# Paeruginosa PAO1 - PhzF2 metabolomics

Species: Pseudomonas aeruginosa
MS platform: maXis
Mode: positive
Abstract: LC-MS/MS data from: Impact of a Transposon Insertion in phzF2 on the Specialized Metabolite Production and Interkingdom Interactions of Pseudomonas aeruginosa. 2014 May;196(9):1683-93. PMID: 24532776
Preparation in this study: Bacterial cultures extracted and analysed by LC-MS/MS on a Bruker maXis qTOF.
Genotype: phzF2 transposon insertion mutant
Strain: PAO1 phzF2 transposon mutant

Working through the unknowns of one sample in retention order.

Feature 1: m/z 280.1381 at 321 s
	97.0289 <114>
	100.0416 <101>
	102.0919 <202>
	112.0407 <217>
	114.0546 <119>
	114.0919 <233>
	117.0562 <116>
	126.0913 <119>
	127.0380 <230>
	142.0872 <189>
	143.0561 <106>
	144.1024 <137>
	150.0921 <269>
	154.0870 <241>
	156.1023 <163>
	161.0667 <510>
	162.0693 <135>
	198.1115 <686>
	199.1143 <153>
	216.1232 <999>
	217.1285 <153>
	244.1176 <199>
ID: Tentative composition C11H22NO7+. A better scan would help confirm this.
Possible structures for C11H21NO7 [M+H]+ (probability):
- CC(C)C(NCC(=O)C(O)C(O)C(O)CO)C(=O)O, p=0.12
- N-(1-Deoxy-1-fructosyl)valine, CC(C)C(NCC1(O)OC(CO)C(O)C1O)C(=O)O, p=0.11
- N-(1-deoxy-fructopyranos-1-yl)-valine betaine, CC(C)C(NCC1(O)OCC(O)C(O)C1O)C(=O)O, p=0.10
- CC(C)C(NC(C=O)C(O)C(O)C(O)CO)C(=O)O, p=0.04
- none of these, p=0.63
Peak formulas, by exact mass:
- 244.1176: C11H18NO5+ loss of 2 H2O
- 216.1232: C10H18NO4+ loss of CH2O2 + H2O
- 198.1115: C10H16NO3+ loss of CH6O4
- 156.1023: C8H14NO2+
- 154.0870: C8H12NO2+
- 150.0921: C9H12NO+
- 144.1024: C7H14NO2+
- 142.0872: C7H12NO2+
- 127.0380: C6H7O3+
- 126.0913: C7H12NO+
- 117.0562: C5H9O3+
- 114.0919: C6H12NO+
- 114.0546: C5H8NO2+
- 112.0407: C5H6NO2+
- 102.0919: C5H12NO+
- 97.0289: C5H5O2+

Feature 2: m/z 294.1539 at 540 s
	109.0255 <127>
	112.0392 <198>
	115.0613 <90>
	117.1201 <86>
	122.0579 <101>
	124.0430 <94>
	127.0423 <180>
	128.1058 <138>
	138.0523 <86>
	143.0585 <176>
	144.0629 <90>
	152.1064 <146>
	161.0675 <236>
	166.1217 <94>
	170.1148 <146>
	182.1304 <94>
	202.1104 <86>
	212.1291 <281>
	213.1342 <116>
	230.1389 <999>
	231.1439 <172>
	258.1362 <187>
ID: Tentative formulas, best first: C12H24NO7+ 0.11. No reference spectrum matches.

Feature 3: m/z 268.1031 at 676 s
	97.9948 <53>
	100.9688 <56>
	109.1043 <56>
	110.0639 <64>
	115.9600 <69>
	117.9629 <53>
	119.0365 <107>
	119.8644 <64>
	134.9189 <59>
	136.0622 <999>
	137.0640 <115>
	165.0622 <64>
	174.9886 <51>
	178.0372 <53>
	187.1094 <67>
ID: Tentatively Adenosine, Nc1ncnc2c1ncn2C1OC(CO)C(O)C1O (C10H13N5O4, [M+H]+). A better scan would help confirm this.
Possible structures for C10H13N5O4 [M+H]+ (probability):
- Adenosine, Nc1ncnc2c1ncn2C1OC(CO)C(O)C1O, p=0.68
- none of these, p=0.32
Peak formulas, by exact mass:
- 178.0372: C6H4N5O2+ loss of C4H10O2
- 136.0622: C5H6N5+

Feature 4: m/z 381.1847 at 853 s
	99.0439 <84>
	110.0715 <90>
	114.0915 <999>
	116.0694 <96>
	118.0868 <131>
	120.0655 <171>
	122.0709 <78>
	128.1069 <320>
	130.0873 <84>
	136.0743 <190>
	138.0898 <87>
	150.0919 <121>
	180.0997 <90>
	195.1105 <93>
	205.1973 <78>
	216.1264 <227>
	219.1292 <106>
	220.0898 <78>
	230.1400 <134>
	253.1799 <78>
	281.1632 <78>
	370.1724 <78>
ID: Losses from the precursor: C6H10O5 to 219.1292. Fragments with one fitting formula: 120.0655 C4H10NO3+, 118.0868 C5H12NO2+, 116.0694 C5H10NO2+. No confident formula. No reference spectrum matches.

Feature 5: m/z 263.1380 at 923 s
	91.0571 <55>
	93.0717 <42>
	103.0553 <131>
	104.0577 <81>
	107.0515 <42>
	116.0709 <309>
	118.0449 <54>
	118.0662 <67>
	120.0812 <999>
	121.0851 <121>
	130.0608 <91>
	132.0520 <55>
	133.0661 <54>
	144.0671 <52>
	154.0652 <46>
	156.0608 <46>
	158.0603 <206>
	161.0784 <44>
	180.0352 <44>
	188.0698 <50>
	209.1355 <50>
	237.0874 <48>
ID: Fragments with one fitting formula: 120.0812 C8H10N+, 118.0662 C8H8N+, 116.0709 C5H10NO2+. Tentative formulas, best first: C14H19N2O3+ 0.13. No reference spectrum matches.

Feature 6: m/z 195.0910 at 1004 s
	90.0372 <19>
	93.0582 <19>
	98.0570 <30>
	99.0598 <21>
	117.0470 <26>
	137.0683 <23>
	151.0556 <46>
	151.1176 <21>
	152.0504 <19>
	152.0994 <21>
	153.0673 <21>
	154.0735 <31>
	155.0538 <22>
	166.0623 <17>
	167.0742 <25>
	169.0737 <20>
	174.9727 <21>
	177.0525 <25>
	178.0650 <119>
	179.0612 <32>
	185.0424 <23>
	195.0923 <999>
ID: Tentative formulas, best first: C13H11N2+ 0.73. Top candidate: [M+H]+ of C13H10N2. If C13H11N2+: fragments: 179.0612 C12H7N2+, 178.0650 C13H8N+, 152.0504 C11H6N+, 151.0556 C12H7+. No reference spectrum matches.

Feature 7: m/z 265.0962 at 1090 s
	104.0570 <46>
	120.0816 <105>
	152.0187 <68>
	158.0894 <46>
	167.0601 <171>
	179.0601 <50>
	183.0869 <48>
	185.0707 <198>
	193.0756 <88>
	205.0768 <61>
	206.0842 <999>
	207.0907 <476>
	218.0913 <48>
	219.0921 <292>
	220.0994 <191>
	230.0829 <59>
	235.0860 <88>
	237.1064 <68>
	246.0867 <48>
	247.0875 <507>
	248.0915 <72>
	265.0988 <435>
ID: [M+H]+ of C16H12N2O2, probably Perlolyrine, OCc1ccc(-c2nccc3c2[nH]c2ccccc23)o1.
Possible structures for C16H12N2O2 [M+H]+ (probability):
- Perlolyrine, OCc1ccc(-c2nccc3c2[nH]c2ccccc23)o1, p=0.71
- none of these, p=0.29
Peak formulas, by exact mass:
- 265.0988: C16H13N2O2+ (precursor)
- 247.0875: C16H11N2O+ loss of H2O
- 235.0860: C15H11N2O+ loss of CH2O
- 219.0921: C15H11N2+ loss of CH2O2
- 207.0907: C14H11N2+ loss of C2H2O2
- 205.0768: C14H9N2+ loss of C2H4O2
- 193.0756: C13H9N2+ loss of C3H4O2
- 185.0707: C11H9N2O+ loss of C5H4O
- 179.0601: C12H7N2+ loss of C4H6O2
- 167.0601: C11H7N2+ from *c1nccc2c1[nH]c1ccccc12

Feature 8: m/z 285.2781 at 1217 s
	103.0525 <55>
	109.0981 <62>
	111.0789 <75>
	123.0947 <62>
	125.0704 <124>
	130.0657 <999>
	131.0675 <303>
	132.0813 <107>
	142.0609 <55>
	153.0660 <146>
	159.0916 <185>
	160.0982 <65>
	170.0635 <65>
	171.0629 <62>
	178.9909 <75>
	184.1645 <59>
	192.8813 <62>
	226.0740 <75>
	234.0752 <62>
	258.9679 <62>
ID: No confident formula. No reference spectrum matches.

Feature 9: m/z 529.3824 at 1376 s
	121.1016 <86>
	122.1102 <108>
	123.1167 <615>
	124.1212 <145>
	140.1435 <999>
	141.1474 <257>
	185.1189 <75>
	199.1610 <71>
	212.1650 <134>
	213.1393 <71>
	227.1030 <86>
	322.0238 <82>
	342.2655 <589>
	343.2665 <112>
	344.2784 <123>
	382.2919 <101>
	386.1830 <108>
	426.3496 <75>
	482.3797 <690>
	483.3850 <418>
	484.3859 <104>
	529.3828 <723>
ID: Tentative composition C28H53N2O7+.
Peak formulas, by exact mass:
- 529.3828: C28H53N2O7+ (precursor)
- 382.2919: C22H40NO4+
- 344.2784: C19H38NO4+
- 342.2655: C19H36NO4+
- 227.1030: C10H15N2O4+
- 213.1393: C14H17N2+
- 212.1650: C12H22NO2+
- 185.1189: C10H17O3+
- 140.1435: C9H18N+
- 123.1167: C9H15+
- 121.1016: C9H13+

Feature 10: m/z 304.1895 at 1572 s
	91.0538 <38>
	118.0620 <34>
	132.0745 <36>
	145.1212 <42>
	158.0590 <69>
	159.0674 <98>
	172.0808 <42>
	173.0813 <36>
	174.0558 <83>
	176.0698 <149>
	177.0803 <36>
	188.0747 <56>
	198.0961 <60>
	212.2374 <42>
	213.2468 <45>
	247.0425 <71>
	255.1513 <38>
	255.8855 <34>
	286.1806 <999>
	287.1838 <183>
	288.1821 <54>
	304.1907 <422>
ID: Tentative composition C18H26NO3+.
Peak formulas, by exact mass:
- 304.1907: C18H26NO3+ (precursor)
- 286.1806: C18H24NO2+ loss of H2O
- 176.0698: C10H10NO2+
- 174.0558: C10H8NO2+
- 158.0590: C10H8NO+
- 145.1212: C8H17O2+

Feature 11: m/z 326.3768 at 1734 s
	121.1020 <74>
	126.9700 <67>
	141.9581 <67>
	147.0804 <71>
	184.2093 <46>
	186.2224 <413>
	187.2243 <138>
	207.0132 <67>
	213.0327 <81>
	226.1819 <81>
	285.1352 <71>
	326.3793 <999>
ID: Tentative composition C22H48N+. A better scan would help confirm this.

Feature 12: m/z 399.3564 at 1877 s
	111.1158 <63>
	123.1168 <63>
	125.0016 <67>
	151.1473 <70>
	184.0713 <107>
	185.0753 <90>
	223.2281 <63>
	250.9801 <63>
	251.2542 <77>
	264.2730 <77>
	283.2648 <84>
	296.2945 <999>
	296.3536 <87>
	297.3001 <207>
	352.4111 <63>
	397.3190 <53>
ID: Tentative composition C23H47N2O3+. A better scan would help confirm this.
Possible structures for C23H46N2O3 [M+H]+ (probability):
- pendecamaine, CCCCCCCCCCCCCCCC(=O)NCCC[N+](C)(C)CC(=O)[O-], p=0.19
- none of these, p=0.81
Peak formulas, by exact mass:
- 296.2945: C19H38NO+
- 283.2648: C18H35O2+
- 151.1473: C11H19+
- 123.1168: C9H15+
- 111.1158: C8H15+

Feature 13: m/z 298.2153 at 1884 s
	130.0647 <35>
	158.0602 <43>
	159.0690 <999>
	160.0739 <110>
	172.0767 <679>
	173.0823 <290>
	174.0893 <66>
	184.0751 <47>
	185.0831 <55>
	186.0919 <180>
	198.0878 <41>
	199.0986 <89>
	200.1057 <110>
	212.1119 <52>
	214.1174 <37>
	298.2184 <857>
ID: Tentatively CCCCCCCCC=CCc1cc(=O)c2ccccc2[nH]1 or a related isomer (C20H27NO, [M+H]+). Class: Quinolines and derivatives.
Possible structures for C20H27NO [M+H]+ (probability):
- CCCCCCCCC=CCc1cc(=O)c2ccccc2[nH]1, p=0.52
- 2-[(E)-dec-1-enyl]-1-methylquinolin-4-one, CCCCCCCCC=Cc1cc(=O)c2ccccc2n1C, p=0.06
- 2-octyl-1-prop-1-enylquinolin-4-one, CC=Cn1c(CCCCCCCC)cc(=O)c2ccccc21, p=0.04
- none of these, p=0.38
Peak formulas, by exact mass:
- 298.2184: C20H28NO+ (precursor)
- 200.1057: C13H14NO+ loss of C7H14
- 186.0919: C12H12NO+
- 184.0751: C12H10NO+
- 172.0767: C11H10NO+
- 158.0602: C10H8NO+

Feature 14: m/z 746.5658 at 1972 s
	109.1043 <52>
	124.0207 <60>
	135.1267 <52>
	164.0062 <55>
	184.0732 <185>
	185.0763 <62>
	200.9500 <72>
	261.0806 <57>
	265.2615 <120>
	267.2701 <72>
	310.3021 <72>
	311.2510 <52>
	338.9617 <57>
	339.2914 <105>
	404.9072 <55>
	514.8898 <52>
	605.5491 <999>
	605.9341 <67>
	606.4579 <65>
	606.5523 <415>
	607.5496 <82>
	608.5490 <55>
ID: Ion formula C41H81NO8P+; adduct and structure open. Class: Glycerophospholipids. A better scan would help confirm this.
Peak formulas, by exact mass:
- 605.5491: C39H73O4+
- 339.2914: C21H39O3+
- 267.2701: C18H35O+
- 184.0732: C5H15NO4P+

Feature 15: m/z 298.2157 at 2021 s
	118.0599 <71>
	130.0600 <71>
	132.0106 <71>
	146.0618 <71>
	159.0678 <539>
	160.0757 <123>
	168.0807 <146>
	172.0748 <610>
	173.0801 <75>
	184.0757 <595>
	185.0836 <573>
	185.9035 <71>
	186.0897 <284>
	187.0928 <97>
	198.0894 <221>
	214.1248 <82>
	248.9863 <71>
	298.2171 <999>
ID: Tentative formulas, best first: C20H28NO+ 0.58. Top candidate: [M+H]+ of C20H27NO. If C20H28NO+: assigned ions: 214.1248 C14H16NO+, 184.0757 C12H10NO+, 172.0748 C11H10NO+, 168.0807 C12H10N+, 160.0757 C10H10NO+, 146.0618 C9H8NO+. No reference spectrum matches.

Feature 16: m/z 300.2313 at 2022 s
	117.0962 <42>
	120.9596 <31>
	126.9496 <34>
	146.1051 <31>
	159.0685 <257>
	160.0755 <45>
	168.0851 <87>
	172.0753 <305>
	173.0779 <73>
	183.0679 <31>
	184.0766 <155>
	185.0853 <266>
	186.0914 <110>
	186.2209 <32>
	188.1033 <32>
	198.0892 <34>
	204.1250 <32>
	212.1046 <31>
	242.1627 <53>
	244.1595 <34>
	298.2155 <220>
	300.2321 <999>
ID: Tentative formulas, best first: C20H30NO+ 0.50. Top candidate: [M+H]+ of C20H29NO. If C20H30NO+: main product ions: 172.0753 C11H10NO+, 160.0755 C10H10NO+. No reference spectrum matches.

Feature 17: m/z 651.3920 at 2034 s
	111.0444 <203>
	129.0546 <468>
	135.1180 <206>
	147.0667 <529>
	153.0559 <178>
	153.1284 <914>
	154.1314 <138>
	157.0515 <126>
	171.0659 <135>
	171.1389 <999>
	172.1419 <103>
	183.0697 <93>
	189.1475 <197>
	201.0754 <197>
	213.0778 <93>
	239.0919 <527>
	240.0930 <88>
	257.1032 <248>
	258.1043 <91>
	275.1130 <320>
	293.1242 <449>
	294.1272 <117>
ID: Tentatively Rha-Rha-C10-C10, CCCCCCCC(CC(=O)O)OC(=O)CC(CCCCCCC)OC1OC(C)C(O)C(O)C1OC1OC(C)C(O)C(O)C1O or a related isomer (C32H58O13, [M+H]+).
Possible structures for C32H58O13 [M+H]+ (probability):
- Rha-Rha-C10-C10, CCCCCCCC(CC(=O)O)OC(=O)CC(CCCCCCC)OC1OC(C)C(O)C(O)C1OC1OC(C)C(O)C(O)C1O, p=0.56
- CCCCCCCC(CC(=O)O)OC(=O)CC(CCCCCCC)OC1(OC2OC(C)C(O)C(O)C2O)COC(C)C(O)C1O, p=0.08
- CCCCCC(C)C(CC(=O)O)OC(=O)CC(OC1OC(C)C(O)C(O)C1OC1OC(C)C(O)C(O)C1O)C(C)CCCCC, p=0.03
- CCCCCCCC(CC(=O)O)OC(=O)CC(CCCCCCC)OC1OC(C)C(O)C(OC2OC(C)C(O)C(O)C2O)C1O, p=0.03
- CCCCCCCC(CC(=O)O)OC(=O)CC(CCCCCCC)OC1OC(C)C(O)C(O)C1(O)C1OC(C)C(O)C(O)C1O, p=0.03
- none of these, p=0.27
Peak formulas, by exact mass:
- 293.1242: C12H21O8+
- 275.1130: C12H19O7+
- 257.1032: C12H17O6+
- 239.0919: C12H15O5+
- 213.0778: C10H13O5+
- 201.0754: C9H13O5+
- 189.1475: C10H21O3+
- 171.1389: C10H19O2+
- 171.0659: C8H11O4+
- 153.1284: C10H17O+
- 153.0559: C8H9O3+
- 147.0667: C6H11O4+
- 135.1180: C10H15+
- 129.0546: C6H9O3+
- 111.0444: C6H7O2+

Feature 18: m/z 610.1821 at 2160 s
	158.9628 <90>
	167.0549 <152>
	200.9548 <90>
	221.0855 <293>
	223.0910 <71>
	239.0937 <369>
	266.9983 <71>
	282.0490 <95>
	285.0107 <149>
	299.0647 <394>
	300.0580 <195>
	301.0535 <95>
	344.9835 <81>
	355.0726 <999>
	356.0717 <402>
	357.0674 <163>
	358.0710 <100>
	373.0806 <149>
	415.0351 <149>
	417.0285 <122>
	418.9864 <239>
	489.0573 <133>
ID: Likely siloxane background ion. A better scan would help confirm this.

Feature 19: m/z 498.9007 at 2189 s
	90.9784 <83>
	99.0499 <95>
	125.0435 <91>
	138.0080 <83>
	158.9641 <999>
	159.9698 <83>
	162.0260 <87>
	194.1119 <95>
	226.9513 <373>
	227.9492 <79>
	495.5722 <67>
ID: Likely inorganic or metal-containing ion.

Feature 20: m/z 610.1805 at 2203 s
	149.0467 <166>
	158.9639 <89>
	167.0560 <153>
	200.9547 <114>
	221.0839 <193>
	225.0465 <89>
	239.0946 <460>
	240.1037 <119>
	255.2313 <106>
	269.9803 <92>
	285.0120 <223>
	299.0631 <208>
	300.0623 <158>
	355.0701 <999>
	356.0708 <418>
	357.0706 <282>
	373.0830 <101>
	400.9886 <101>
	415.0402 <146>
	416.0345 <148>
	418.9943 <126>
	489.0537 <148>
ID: Likely siloxane background ion. A better scan would help confirm this.

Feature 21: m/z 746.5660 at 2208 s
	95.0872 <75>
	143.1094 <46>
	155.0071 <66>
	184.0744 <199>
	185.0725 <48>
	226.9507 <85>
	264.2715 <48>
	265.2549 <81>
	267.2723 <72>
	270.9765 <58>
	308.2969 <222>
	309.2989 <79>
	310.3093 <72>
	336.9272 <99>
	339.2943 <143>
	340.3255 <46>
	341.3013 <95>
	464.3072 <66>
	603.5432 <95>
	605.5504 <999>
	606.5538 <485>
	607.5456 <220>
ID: Ion formula C41H81NO8P+; adduct and structure open. Class: Glycerophospholipids. A better scan would help confirm this.
Peak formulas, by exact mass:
- 607.5456: C35H76O5P+
- 605.5504: C39H73O4+
- 310.3093: C20H40NO+
- 308.2969: C20H38NO+
- 265.2549: C18H33O+
- 264.2715: C18H34N+
- 95.0872: C7H11+

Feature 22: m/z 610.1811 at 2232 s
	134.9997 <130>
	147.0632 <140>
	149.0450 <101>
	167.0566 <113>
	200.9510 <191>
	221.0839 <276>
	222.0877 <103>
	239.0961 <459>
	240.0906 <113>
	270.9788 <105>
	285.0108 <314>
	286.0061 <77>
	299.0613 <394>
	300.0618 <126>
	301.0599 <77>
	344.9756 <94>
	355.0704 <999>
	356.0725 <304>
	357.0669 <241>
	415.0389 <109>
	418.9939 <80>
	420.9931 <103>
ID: Tentative composition C27H32NO15+.
Peak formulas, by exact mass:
- 357.0669: C11H17O13+
- 355.0704: C8H19O15+
- 299.0613: C9H15O11+
- 286.0061: C6H8NO12+
- 285.0108: C7H9O12+
- 270.9788: C2H7O15+
- 200.9510: C2HO11+
- 167.0566: C5H11O6+
- 149.0450: C5H9O5+
